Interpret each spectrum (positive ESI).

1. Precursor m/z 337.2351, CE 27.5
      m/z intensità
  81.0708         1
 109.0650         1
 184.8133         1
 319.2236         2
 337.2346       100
Best ion formula, uncertain: C18H34NaO4+.

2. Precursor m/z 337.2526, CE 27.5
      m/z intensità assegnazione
  55.0552        21   C4H7+
  67.0550        42   C5H7+
  69.0707        36   C5H9+
  71.0498        39  C4H7O+
  79.0549        24   C6H7+
  81.0706        69   C6H9+
  91.0547        41   C7H7+
  93.0704        65   C7H9+
  95.0498        39  C6H7O+
  95.0861       100  C7H11+
 105.0703        80   C8H9+
 107.0860        61  C8H11+
 109.0652        24  C7H9O+
 109.1018        32  C8H13+
 117.0705        22   C9H9+
 119.0858        91  C9H11+
 121.1015        95  C9H13+
 123.1171        65  C9H15+
 131.0855        48 C10H11+
 133.1011        49 C10H13+
 135.0806        32 C9H11O+
 142.0780        19 C11H10+•
 143.0855        37 C11H11+
 145.1012        71 C11H13+
 147.1169        23 C11H15+
 157.1016        73 C12H13+
 159.1171        30 C12H15+
 161.0963        22 C11H13O+
 169.1015        35 C13H13+
 171.1171        34 C13H15+
 175.1485        22 C13H19+
 183.1161        37 C14H15+
 195.1167        21 C15H15+
 197.1328        39 C15H17+
 209.1330        19 C16H17+
 337.2510        78 C24H33O+ precursor
Best ion formula, uncertain: C24H33O+.

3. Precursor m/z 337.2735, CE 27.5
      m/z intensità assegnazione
  55.0551        29   C4H7+
  57.0343        21  C3H5O+
  57.0707         5   C4H9+
  65.0393         2
  67.0550        66   C5H7+
  69.0706        39   C5H9+
  71.0498         2
  71.0863         2
  79.0548        17   C6H7+
  81.0705        61   C6H9+
  83.0498         2
  83.0861        18  C6H11+
  85.0654         2
  91.0547        10   C7H7+
  93.0704        16   C7H9+
  95.0860        44  C7H11+
  97.0652         3  C6H9O+
  97.1016         9  C7H13+
 105.0702         8   C8H9+
 107.0858         9  C8H11+
 109.1015        16  C8H13+
 111.0807         2
 111.1171         2
 119.0857         7  C9H11+
 121.1013         7  C9H13+
 123.1169         8  C9H15+
 133.1012         6 C10H13+
 135.1169         4 C10H15+
 137.1324         3
 147.1165         4 C11H15+
 149.1324         2
 161.1323         3 C12H17+
 163.1482         2
 175.1480         2
 263.2368         3 C18H31O+
 337.2733       100 C21H37O3+ precursor
Probably MG 18:2, C21H38O4, as [M+H-H2O]+.

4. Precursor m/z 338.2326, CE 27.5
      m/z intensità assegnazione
  55.0551       100   C4H7+
  56.0583         8
  57.0343        11  C3H5O+
  67.0550        76   C5H7+
  68.0503        15  C4H6N+
  68.0584        16
  69.0342        11  C4H5O+
  69.0706        60   C5H9+
  79.0549        43   C6H7+
  81.0705        97   C6H9+
  82.0738        15
  83.0498        12  C5H7O+
  83.0862        35  C6H11+
  91.0547        27   C7H7+
  93.0704        22   C7H9+
  95.0860        41  C7H11+
  96.0449        42 C5H6NO+
  96.0813        15 C6H10N+
  96.0894        10
  97.1016        74  C7H13+
  98.9760        16
 105.0702        24   C8H9+
 107.0858        20  C8H11+
 109.1015         9  C8H13+
 119.0860        17  C9H11+
 121.1014        11  C9H13+
 123.1173         8  C9H15+
 124.0759        29 C7H10NO+
 125.0962        54 C8H13O+
 133.1011         9 C10H13+
 147.1171        19 C11H15+
 165.1280        10 C11H17O+
 274.9745        19
 288.1954         8 C18H26NO2+
 292.9849         8
 320.2219        48 C19H30NO3+
Likely formula C19H31NO4 ([M+H]+, ion C19H32NO4+).

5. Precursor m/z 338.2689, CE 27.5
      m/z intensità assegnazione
  55.0551         9   C4H7+
  57.0707         7   C4H9+
  67.0550         9   C5H7+
  69.0707        45   C5H9+
  79.0549        48   C6H7+
  81.0706        53   C6H9+
  83.0861        10  C6H11+
  91.0549        15   C7H7+
  93.0704        17   C7H9+
  95.0858        20  C7H11+
  97.0652         9  C6H9O+
 105.0702        24   C8H9+
 107.0495         8  C7H7O+
 107.0861        15  C8H11+
 109.1015        13  C8H13+
 119.0858        12  C9H11+
 125.0598       100 C7H9O2+
 125.1324        10  C9H17+
 131.0856         9 C10H11+
 133.1010        23 C10H13+
 137.0598         8 C8H9O2+
 145.1013        12 C11H13+
 147.1170        12 C11H15+
 151.0755        14 C9H11O2+
 161.0962        57 C11H13O+
 165.0910         8 C10H13O2+
 175.1117        31 C12H15O+
 179.1066        28 C11H15O2+
 193.1230        21 C12H17O2+
 203.1423         7
 221.1538        11 C14H21O2+
 257.2263         8 C19H29+
 267.2109         8 C20H27+
 285.2212        28 C20H29O+
 303.2319        10 C20H31O2+
 338.2659        20 C20H36NO3+ precursor
Likely formula C20H32O3 ([M+NH4]+, ion C20H36NO3+).

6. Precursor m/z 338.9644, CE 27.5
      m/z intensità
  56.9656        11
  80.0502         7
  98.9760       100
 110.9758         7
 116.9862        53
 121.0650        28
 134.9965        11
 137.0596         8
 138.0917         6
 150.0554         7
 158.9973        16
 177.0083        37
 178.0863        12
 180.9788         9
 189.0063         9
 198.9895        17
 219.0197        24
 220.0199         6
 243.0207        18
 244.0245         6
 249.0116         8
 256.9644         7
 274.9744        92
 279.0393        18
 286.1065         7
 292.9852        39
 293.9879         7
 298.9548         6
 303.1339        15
Fragments with one fitting formula: 138.0917 C8H12NO+, 121.0650 C8H9O+.

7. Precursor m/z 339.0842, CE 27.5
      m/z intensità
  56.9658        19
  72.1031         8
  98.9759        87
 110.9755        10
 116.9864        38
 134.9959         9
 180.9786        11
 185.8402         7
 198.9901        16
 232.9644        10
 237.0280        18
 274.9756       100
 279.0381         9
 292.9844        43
Likely calcium adduct ion: CaC11H20N2O6Na+.

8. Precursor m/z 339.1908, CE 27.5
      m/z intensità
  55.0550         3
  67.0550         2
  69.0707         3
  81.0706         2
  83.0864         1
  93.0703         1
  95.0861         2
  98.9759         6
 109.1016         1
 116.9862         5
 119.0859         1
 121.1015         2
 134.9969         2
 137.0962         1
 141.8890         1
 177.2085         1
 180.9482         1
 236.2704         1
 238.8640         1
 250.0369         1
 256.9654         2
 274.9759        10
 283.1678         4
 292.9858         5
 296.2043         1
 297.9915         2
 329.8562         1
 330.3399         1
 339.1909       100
Fragments with one fitting formula: 137.0962 C9H13O+, 121.1015 C9H13+, 119.0859 C9H11+, 109.1016 C8H13+, 95.0861 C7H11+, 93.0703 C7H9+.

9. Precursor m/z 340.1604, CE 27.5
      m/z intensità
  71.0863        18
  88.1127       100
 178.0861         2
Fragments with one fitting formula: 88.1127 C5H14N+. Candidate ion formulas, none certain: C13H26NO9+ (56% of fragment height).

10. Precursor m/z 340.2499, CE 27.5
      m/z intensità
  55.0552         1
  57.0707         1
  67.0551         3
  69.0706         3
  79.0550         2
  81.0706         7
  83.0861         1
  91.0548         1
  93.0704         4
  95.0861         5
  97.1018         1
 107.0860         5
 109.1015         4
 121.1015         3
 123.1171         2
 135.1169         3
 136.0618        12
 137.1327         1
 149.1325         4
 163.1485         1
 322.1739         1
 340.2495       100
Fragments with one fitting formula: 163.1485 C12H19+, 149.1325 C11H17+, 137.1327 C10H17+, 136.0618 C5H6N5+, 135.1169 C10H15+, 123.1171 C9H15+, 121.1015 C9H13+, 109.1015 C8H13+, 107.0860 C8H11+, 97.1018 C7H13+, 95.0861 C7H11+, 93.0704 C7H9+, 91.0548 C7H7+, 83.0861 C6H11+.

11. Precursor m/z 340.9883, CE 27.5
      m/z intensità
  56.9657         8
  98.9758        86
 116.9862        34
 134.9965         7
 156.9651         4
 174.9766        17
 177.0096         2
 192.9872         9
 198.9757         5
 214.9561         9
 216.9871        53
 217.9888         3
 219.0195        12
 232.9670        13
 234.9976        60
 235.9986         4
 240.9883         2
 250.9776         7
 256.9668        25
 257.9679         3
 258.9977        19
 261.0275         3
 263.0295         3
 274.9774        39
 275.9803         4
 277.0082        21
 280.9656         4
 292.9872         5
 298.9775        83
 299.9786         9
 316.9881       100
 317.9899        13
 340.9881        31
Reads as inorganic or metal-containing ion.

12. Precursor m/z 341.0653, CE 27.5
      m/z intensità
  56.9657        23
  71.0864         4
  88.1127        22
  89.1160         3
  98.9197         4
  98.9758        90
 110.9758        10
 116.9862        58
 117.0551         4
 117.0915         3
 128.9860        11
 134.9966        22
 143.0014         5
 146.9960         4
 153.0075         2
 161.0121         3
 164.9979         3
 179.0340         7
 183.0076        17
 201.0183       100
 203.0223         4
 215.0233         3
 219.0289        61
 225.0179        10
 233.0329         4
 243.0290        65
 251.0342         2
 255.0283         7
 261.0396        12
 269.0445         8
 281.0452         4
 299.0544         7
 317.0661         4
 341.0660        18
Likely calcium adduct ion: CaC12H17N2O7+.

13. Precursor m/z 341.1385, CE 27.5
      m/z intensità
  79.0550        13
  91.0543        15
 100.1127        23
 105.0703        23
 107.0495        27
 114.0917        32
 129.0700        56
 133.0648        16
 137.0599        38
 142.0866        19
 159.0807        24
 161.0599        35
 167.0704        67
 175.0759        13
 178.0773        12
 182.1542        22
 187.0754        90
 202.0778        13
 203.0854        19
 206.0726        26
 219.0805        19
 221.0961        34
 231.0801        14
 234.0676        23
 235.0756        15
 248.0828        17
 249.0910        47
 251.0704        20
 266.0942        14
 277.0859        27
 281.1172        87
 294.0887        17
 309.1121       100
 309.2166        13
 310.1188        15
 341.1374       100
Mass differences fit CH4O to 309.1121, C2H4O2 to 281.1172. Fragments with one fitting formula: 142.0866 C7H12NO2+, 137.0599 C8H9O2+, 129.0700 C10H9+, 114.0917 C6H12NO+, 107.0495 C7H7O+, 105.0703 C8H9+, 100.1127 C6H14N+, 91.0543 C7H7+.

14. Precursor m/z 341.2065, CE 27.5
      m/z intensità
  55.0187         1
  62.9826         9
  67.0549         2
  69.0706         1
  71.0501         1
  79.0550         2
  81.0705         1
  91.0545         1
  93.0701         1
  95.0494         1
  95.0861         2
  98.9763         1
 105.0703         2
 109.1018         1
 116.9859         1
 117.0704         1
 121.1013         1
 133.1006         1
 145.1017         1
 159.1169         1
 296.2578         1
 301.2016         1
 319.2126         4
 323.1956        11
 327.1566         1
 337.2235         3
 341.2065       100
Mass differences fit H2O to 323.1956. Fragments with one fitting formula: 159.1169 C12H15+, 145.1017 C11H13+, 121.1013 C9H13+, 117.0704 C9H9+, 109.1018 C8H13+, 105.0703 C8H9+, 95.0861 C7H11+, 95.0494 C6H7O+, 93.0701 C7H9+, 91.0545 C7H7+, 81.0705 C6H9+.

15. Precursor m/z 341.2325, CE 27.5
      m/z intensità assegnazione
  55.0187         4
  55.0551         9   C4H7+
  57.0708         5   C4H9+
  67.0551        16   C5H7+
  69.0343         5  C4H5O+
  69.0706         8   C5H9+
  71.0863        12  C5H11+
  79.0549        13   C6H7+
  81.0706        20   C6H9+
  83.0498         4  C5H7O+
  91.0546        11   C7H7+
  93.0704        25   C7H9+
  95.0497         9  C6H7O+
  95.0862        13  C7H11+
  97.0290        16 C5H5O2+
  97.0654         7  C6H9O+
  99.0808         7 C6H11O+
 105.0704         5   C8H9+
 107.0860         7  C8H11+
 109.0652         5  C7H9O+
 109.1014         4  C8H13+
 111.0444        18 C6H7O2+
 119.0858         9  C9H11+
 121.0652        17  C8H9O+
 121.1015        15  C9H13+
 123.0442         4 C7H7O2+
 123.0806         6 C8H11O+
 124.0518         4
 131.0858        12 C10H11+
 133.1013         4
 149.0237         5 C8H5O3+
 149.0963        12 C10H13O+
 165.1272         9 C11H17O+
 167.1073         5 C10H15O2+
 181.1223       100 C11H17O2+
 305.2122        10 C19H29O3+
Likely formula C19H32O5 ([M+H]+, ion C19H33O5+).

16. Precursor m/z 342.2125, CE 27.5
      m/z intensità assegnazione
  55.0551         7   C4H7+
  57.0708        12   C4H9+
  69.0342         4
  70.0660         4
  83.0863         4
  85.0291        15 C4H5O2+
  89.0603        35 C4H9O2+
  97.0289         4 C5H5O2+
 101.0965        16 C6H13O+
 107.0707        37 C4H11O3+
 127.0393         2
 145.0497         2
 163.1329       100 C8H19O3+
 164.1362         3
[M+NH4]+ of C14H28O8; probably CCCCOCCOCCOC1OC(CO)C(O)C(O)C1O or a near isomer. Likely class: Organooxygen compounds.
Structure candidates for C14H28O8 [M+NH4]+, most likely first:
- 0.74 CCCCOCCOCCOC1OC(CO)C(O)C(O)C1O
- 0.26 other

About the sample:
Organism listed for the study: Sagittaria trifolia
Acquired on: Q Exactive
Study: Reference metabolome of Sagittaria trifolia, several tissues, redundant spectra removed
